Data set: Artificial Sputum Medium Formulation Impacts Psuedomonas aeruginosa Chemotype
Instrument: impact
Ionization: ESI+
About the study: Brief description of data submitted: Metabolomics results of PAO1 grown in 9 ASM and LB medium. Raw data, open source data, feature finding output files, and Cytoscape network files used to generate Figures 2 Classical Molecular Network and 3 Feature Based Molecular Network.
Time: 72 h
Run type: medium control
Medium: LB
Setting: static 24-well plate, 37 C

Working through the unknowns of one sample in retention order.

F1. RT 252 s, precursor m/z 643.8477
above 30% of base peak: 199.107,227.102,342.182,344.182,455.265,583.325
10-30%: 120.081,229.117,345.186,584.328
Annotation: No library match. No confident formula. Fragments with one fitting formula: 120.081 C8H10N+.

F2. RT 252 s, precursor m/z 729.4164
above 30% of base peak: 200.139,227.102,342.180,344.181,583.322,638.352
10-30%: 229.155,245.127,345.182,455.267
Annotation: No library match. No confident formula. Mass differences fit C3H9NO2 to 638.352.

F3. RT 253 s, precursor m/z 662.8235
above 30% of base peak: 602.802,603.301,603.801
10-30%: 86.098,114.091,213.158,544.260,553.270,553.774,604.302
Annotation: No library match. No confident formula. Mass differences fit C2H4O2 to 602.802.

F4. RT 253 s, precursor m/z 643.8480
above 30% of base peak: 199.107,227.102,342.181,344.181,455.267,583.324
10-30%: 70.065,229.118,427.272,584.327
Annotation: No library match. No confident formula. Fragments with one fitting formula: 70.065 C4H8N+.

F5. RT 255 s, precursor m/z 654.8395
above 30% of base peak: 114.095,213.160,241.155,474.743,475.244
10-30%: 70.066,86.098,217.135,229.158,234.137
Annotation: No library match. No confident formula. Fragments with one fitting formula: 70.066 C4H8N+.

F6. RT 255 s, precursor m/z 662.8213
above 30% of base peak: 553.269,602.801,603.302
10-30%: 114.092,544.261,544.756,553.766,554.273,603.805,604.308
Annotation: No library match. No confident formula. Mass differences fit C2H4O2 to 602.801. Fragments with one fitting formula: 114.092 C6H12NO+.

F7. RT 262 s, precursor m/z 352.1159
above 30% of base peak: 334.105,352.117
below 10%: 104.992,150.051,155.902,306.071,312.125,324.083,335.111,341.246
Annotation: Tentative composition C18H19NNaO5+. A better scan would help confirm this.
Fragment ions: 352.117 precursor; 334.105 C18H17NNaO4+ (loss of H2O); 324.083 C16H15NNaO5+ (loss of C2H4); 306.071 C16H13NNaO4+ (loss of C2H6O); 150.051 C6H9NNaO2+

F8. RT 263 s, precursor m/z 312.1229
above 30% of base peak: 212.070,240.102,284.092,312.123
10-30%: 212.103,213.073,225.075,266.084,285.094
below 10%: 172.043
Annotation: Likely formula C18H17NO4 ([M+H]+, ion C18H18NO4+). A better scan would help confirm this.
Fragment ions: 312.123 precursor; 284.092 C16H14NO4+ (loss of C2H4); 240.102 C15H14NO2+ (loss of C3H4O2); 212.070 C13H10NO2+
